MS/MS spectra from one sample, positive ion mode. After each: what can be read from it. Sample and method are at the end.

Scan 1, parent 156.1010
156.102,100 [precursor];
82.072,41;
70.066,27 [C4H8N+ loss of C4H6O2];
43.019,18 [C2H3O+];
81.070,16 [C6H9+ loss of C2H5NO2];
112.113,13 [C7H14N+ loss of CO2];
102.092,13 [C5H12NO+ loss of C3H2O];
43.032,9;
98.094,7;
109.064,4 [C7H9O+ loss of CH5NO];
112.133,3;
81.109,3;
85.027,2;
70.103,1;
102.119,1;
82.114,1;
109.080,1;
43.056,1
-> Likely formula C8H13NO2 ([M+H]+, ion C8H14NO2+). Observed at 1474 s.

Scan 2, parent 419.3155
71.085,100 [C5H11+];
149.023,76 [C8H5O3+];
169.986,51;
85.101,45 [C6H13+];
279.066,15;
201.046,15;
170.025,13;
43.053,12;
57.070,7 [C4H9+];
184.071,6;
372.148,4;
286.109,4;
279.107,2
-> Ion formula probably C26H43O4+. The call may need more than this one scan. Observed at 1478 s.
Structure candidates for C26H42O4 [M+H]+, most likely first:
Diisononyl phthalate, CC(C)CCCCCCOC(=O)c1ccccc1C(=O)OCCCCCCC(C)C, p=0.19
Maxacalcitol, C=C1C(=CC=C2CCCC3(C)C2CCC3C(C)OCCC(C)(C)O)CC(O)CC1O, p=0.15
Bis(3,5,5-trimethylhexyl) phthalate, CC(CCOC(=O)c1ccccc1C(=O)OCCC(C)CC(C)(C)C)CC(C)(C)C, p=0.06
Dinonyl phthalate, CCCCCCCCCOC(=O)c1ccccc1C(=O)OCCCCCCCCC, p=0.04
other, p=0.56

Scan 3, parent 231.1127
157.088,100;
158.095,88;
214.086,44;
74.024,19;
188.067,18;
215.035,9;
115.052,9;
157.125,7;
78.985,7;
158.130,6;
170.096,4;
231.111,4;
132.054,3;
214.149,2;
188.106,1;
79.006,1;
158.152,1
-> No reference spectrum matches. No confident formula. Losses from the precursor: NH3 to 214.086. Low-mass fragments fit 74.024 C2H4NO2+. Observed at 1501 s.

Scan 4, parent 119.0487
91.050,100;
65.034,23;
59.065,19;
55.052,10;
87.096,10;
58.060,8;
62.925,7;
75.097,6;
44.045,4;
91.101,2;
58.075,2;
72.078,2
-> Ion formula C8H7O+; adduct and structure open. This scan alone may not settle the call. Observed at 1514 s.

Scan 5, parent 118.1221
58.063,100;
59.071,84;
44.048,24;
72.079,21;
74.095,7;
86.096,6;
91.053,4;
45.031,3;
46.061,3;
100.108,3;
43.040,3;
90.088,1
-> Ion formula C6H16NO+; adduct and structure open. This scan alone may not settle the call. Some main peaks are unassigned, so the spectrum may be mixed. Observed at 1519 s.

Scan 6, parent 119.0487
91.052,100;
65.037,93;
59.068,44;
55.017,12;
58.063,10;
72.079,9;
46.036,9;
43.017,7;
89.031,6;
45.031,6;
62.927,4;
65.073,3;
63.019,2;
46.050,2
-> Ion formula C8H7O+; adduct and structure open. This scan alone may not settle the call. Some main peaks are unassigned, so the spectrum may be mixed. Observed at 1519 s.

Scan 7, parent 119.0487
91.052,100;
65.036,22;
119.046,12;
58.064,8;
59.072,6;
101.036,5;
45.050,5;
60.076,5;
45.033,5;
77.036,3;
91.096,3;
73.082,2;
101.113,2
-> Ion formula C8H7O+; adduct and structure open. This scan alone may not settle the call. Observed at 1520 s.

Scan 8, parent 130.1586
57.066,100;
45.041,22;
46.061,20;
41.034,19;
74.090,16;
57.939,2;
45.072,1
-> Ion formula C8H20N+; adduct and structure open. Some main peaks are unassigned, so the spectrum may be mixed. Observed at 1521 s.

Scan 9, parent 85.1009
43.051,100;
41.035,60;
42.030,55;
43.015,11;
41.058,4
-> Ion formula C6H13+; adduct and structure open. This ion alone may not settle the call. Some main peaks are unassigned, so the spectrum may be mixed. Observed at 1523 s.

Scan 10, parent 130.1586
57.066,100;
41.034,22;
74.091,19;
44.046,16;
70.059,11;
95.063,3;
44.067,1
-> Ion formula C8H20N+; adduct and structure open. This scan alone may not settle the call. Some main peaks are unassigned, so the spectrum may be mixed. Observed at 1524 s.

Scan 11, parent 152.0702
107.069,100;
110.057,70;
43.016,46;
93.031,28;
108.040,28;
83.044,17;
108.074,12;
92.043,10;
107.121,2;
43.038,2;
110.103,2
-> Ion formula C8H10NO2+; adduct and structure open. This scan alone may not settle the call. Some main peaks are unassigned, so the spectrum may be mixed. Observed at 1525 s.

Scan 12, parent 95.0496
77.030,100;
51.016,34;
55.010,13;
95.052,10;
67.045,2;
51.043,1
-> Ion formula probably C6H7O+. This scan alone may not settle the call. Some main peaks are unassigned, so the spectrum may be mixed. Observed at 1532 s.

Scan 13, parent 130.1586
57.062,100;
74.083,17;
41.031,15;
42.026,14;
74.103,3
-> Ion formula C8H20N+; adduct and structure open. Some main peaks are unassigned, so the spectrum may be mixed. Observed at 1534 s.

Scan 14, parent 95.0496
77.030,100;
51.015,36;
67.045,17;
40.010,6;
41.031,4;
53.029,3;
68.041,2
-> Ion formula probably C6H7O+. This scan alone may not settle the call. Some main peaks are unassigned, so the spectrum may be mixed. Observed at 1534 s.

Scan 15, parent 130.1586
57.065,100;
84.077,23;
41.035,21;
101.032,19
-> Ion formula C8H20N+; adduct and structure open. Some main peaks are unassigned, so the spectrum may be mixed. Observed at 1536 s.

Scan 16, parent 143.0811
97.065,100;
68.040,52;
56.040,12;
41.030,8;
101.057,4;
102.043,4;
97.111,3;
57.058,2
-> Likely formula C6H10N2O2 ([M+H]+, ion C6H11N2O2+). Observed at 1544 s.

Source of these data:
Organism: Homo sapiens
MS platform: 6545 Q-TOF LC/MS
Gradient duration: 120 min
Dose: 10 uL injection
Title: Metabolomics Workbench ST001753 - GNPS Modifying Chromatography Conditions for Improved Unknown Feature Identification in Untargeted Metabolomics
